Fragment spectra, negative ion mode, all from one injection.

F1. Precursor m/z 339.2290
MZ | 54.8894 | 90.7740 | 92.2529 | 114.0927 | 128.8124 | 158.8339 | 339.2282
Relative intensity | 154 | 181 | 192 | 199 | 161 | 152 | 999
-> Composition C18H31N2O4-; not identified further. A better scan would help confirm this. Retention time: 257 s. Collision energy 30.

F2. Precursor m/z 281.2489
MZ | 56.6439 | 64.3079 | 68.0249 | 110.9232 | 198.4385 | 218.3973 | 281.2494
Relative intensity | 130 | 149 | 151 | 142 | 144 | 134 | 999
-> Composition C18H33O2-; not identified further. A better scan would help confirm this. Retention time: 255 s. Collision energy 30.

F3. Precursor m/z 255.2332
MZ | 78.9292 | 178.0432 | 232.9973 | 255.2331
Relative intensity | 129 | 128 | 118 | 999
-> Best ion formula, uncertain: C16H31O2-. The spectrum may be mixed. Retention time: 256 s. Collision energy 30.

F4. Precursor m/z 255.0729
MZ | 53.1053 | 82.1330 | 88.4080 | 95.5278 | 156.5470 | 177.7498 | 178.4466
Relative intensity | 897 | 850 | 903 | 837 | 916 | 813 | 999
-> Best ion formula, uncertain: C8H15O9-. Another ion of the same compound would help confirm this. Some main peaks are unassigned, so the spectrum may be mixed. Retention time: 259 s. Collision energy 30.

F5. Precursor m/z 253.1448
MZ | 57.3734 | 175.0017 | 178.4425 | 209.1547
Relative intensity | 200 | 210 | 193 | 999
assignment | - | - | - | C13H21O2-
-> Likely formula C14H22O4 ([M-H]-, ion C14H21O4-). A better scan would help confirm this. Retention time: 258 s. Collision energy 30.
Possible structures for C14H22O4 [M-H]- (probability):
- 38% C=C1C(=O)OC(CCCCCCCC)C1C(=O)O
- 62% not listed

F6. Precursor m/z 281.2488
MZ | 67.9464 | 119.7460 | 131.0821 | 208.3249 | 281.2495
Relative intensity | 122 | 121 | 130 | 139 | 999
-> Best ion formula, uncertain: C18H33O2-. A better scan would help confirm this. Retention time: 260 s. Collision energy 30.

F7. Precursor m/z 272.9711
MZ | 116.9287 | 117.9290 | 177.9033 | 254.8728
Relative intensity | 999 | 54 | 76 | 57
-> Likely inorganic or metal-containing ion. The spectrum may be mixed. Retention time: 253 s. Collision energy 30.

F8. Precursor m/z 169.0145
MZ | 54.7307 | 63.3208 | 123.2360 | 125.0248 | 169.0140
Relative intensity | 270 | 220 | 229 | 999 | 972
assignment | - | - | - | C6H5O3- | precursor
-> Likely formula C7H6O5 ([M-H]-, ion C7H5O5-). A better scan would help confirm this. Retention time: 255 s. Collision energy 30.
Possible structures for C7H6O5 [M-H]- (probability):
- 30% Phloroglucinol carboxylic acid, O=C(O)c1c(O)cc(O)cc1O
- 9% Gallic acid, O=C(O)c1cc(O)c(O)c(O)c1
- 3% 2-methyl-4,6-dioxopyran-3-carboxylic acid, CC1=C(C(=O)O)C(=O)CC(=O)O1
- 58% not listed

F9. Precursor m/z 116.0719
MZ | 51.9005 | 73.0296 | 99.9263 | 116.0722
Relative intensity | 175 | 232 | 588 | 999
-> Likely formula C5H11NO2 ([M-H]-, ion C5H10NO2-). Retention time: 255 s. Collision energy 30.

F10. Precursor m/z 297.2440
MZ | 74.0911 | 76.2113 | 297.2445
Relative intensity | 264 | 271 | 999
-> Best ion formula, uncertain: C18H33O3-. A better scan would help confirm this. Retention time: 257 s. Collision energy 30.

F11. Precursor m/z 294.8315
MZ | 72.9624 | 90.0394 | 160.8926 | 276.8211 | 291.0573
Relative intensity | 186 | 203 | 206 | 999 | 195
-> Likely inorganic or metal-containing ion. Retention time: 254 s. Collision energy 30.

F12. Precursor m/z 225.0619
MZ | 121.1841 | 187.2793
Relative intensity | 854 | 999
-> Composition C7H13O8-; not identified further. A better scan would help confirm this. Some main peaks are unassigned, so the spectrum may be mixed. Retention time: 257 s. Collision energy 30.

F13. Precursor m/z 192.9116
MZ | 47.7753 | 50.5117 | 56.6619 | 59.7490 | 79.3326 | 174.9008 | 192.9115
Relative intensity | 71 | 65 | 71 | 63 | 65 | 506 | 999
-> Likely inorganic or metal-containing ion. A better scan would help confirm this. Retention time: 259 s. Collision energy 30.

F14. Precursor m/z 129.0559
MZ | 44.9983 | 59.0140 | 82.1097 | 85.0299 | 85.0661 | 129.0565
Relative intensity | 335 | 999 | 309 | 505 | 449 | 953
assignment | CHO2- | C2H3O2- | - | C4H5O2- | C5H9O- | precursor
-> Likely formula C6H10O3 ([M-H]-, ion C6H9O3-). Retention time: 253 s. Collision energy 30.
Possible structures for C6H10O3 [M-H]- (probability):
- 10% 3-(2-hydroxyethoxy)but-3-en-2-one, C=C(OCCO)C(C)=O
- 7% 5-hydroxy-4,5-dimethyloxolan-2-one, CC1CC(=O)OC1(C)O
- 5% (Hydroxyethyl)methacrylate, C=C(C)C(=O)OCCO
- 4% 2-(2,3-dimethyloxiran-2-yl)acetic acid, CC1OC1(C)CC(=O)O (in silico)
- 74% not listed

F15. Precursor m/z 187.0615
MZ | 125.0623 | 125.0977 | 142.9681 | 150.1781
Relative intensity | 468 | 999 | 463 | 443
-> Best ion formula, uncertain: C8H11O5-. Some main peaks are unassigned, so the spectrum may be mixed. Retention time: 256 s. Collision energy 30.

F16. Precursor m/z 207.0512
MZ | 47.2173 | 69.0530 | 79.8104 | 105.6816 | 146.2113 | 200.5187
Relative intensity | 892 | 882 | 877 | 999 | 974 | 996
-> Composition C7H11O7-; not identified further. A better scan would help confirm this. Some main peaks are unassigned, so the spectrum may be mixed. Retention time: 254 s. Collision energy 30.

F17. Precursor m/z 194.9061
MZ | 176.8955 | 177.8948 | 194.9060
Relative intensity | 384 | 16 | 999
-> Likely inorganic or metal-containing ion. Retention time: 255 s. Collision energy 30.

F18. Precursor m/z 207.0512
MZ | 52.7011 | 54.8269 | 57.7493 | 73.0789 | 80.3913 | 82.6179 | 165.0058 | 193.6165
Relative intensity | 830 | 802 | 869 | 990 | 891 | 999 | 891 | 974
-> Composition C7H11O7-; not identified further. A better scan would help confirm this. Some main peaks are unassigned, so the spectrum may be mixed. Retention time: 258 s. Collision energy 30.

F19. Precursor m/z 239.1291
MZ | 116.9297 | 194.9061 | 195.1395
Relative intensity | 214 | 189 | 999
assignment | - | - | C12H19O2-
-> Likely formula C13H20O4 ([M-H]-, ion C13H19O4-). Retention time: 253 s. Collision energy 30.

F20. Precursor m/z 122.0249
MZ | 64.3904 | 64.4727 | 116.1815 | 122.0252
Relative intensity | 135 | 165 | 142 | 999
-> Composition C6H4NO2-; not identified further. A better scan would help confirm this. Retention time: 254 s. Collision energy 30.

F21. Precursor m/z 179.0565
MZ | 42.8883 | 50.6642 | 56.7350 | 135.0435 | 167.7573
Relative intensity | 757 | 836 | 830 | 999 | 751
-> Composition C6H11O6-; not identified further. A better scan would help confirm this. Some main peaks are unassigned, so the spectrum may be mixed. Retention time: 255 s. Collision energy 30.

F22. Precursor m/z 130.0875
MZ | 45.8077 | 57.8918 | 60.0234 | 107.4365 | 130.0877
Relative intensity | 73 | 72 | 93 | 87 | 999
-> Composition C6H12NO2-; not identified further. A better scan would help confirm this. Retention time: 259 s. Collision energy 30.

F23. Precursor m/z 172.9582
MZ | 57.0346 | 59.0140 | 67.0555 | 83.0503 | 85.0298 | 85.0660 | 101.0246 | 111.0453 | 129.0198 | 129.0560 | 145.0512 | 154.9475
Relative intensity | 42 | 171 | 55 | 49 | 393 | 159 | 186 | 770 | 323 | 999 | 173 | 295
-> Unassigned. The spectrum may be mixed. Retention time: 255 s. Collision energy 30.

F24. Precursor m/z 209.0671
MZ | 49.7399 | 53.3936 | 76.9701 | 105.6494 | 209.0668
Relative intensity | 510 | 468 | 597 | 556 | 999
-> Best ion formula, uncertain: C7H13O7-. A better scan would help confirm this. Some main peaks are unassigned, so the spectrum may be mixed. The spectrum may be mixed. Retention time: 259 s. Collision energy 30.

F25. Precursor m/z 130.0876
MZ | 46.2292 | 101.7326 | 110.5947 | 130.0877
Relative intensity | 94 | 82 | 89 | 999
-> Composition C6H12NO2-; not identified further. A better scan would help confirm this. Retention time: 255 s. Collision energy 30.

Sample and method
Instrument: Thermo Orbitrap Exploris 120
Material: sterilized milk culture
Treatment: psychrophilic isolate inoculated, 6.5 C for 10 days
Strain: isolate D73
Group: psychrophile
Method: negative ion mode
Sample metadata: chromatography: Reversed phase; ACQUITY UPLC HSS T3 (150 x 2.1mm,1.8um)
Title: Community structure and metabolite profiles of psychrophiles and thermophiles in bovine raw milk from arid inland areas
